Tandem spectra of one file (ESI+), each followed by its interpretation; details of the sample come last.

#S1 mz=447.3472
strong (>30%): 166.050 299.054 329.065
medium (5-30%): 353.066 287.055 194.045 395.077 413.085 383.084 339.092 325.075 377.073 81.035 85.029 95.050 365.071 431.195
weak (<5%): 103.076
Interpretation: Tentative composition C28H47O4+. This scan alone may not settle the call. Much of the strong signal is not assigned to this ion. Observed at 2.4 min.

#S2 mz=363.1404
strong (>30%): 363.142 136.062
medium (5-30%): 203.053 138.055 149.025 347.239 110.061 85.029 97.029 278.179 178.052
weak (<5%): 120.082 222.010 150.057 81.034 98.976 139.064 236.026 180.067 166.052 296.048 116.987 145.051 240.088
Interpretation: Tentative composition C17H24NaO7+. This scan alone may not settle the call. Observed at 2.4 min.

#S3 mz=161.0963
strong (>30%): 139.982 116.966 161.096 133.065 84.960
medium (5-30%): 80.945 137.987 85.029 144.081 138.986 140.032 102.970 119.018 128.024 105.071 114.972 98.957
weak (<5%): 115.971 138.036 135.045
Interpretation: Tentative composition C11H13O+. This scan alone may not settle the call. Much of the strong signal is not assigned to this ion. Observed at 2.4 min.

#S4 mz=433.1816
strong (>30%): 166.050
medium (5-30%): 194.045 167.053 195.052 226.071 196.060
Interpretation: Likely formula C18H25NO10 ([M+NH4]+, ion C18H29N2O10+). This scan alone may not settle the call. Observed at 2.4 min.
Peaks:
  166.050 C8H8NO3+
  194.045 C9H8NO4+
  196.060 C9H10NO4+
  226.071 C10H12NO5+

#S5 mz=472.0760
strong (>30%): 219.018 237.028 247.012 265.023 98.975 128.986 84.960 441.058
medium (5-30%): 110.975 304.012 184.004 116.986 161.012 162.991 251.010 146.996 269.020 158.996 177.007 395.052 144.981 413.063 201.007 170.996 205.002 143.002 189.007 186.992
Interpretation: Reads as metal adduct ion. Observed at 2.4 min.

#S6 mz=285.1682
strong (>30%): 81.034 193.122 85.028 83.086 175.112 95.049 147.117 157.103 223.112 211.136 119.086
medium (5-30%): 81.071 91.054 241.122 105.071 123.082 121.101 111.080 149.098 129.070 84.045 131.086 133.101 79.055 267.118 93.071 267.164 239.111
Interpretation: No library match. No confident formula. By mass alone: 147.117 C11H15+, 133.101 C10H13+, 131.086 C10H11+, 129.070 C10H9+, 121.101 C9H13+, 119.086 C9H11+, 111.080 C7H11O+, 95.049 C6H7O+, 91.054 C7H7+, 85.028 C4H5O2+, 84.045 C4H6NO+, 83.086 C6H11+, 81.034 C5H5O+. Often a marker: 91.054 (benzyl or tropylium), 84.045 (glutamate or glutamine fragment); isomers are possible. Observed at 2.4 min.

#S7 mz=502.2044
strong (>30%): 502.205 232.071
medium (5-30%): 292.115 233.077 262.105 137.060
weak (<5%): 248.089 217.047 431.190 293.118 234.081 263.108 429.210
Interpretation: Likely formula C24H33NO9 ([M+Na]+, ion C24H33NNaO9+). Observed at 2.4 min.
Peaks:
  137.060 C8H9O2+
  217.047 C10H10NaO4+
  232.071 C11H13NaO4+•
  248.089 C11H15NNaO4+
  262.105 C12H17NNaO4+
  292.115 C13H19NNaO5+
  502.205 C24H33NNaO9+ precursor
Chance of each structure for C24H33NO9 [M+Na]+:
  COc1cc(C(NCCO)C(CO)Oc2c(OC)cc(C=CCO)cc2OC)cc(OC)c1O (in silico) 0.20
  something else 0.80

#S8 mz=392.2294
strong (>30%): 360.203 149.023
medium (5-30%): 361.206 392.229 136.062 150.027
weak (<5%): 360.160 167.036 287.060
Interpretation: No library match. Ranked ion formulas (unconfirmed): C19H30N5O4+, score 0.09. Mass differences fit CH4O to 360.203. By mass alone: 136.062 C5H6N5+. Observed at 2.4 min.

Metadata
Species: Zea mays with Bacillus subtilis
Acquired on: Q-Exactive
Preparation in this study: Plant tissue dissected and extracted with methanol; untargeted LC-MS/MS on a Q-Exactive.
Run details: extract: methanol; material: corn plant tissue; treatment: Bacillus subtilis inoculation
Title: Corn-Bacillus Interaction V
Keywords: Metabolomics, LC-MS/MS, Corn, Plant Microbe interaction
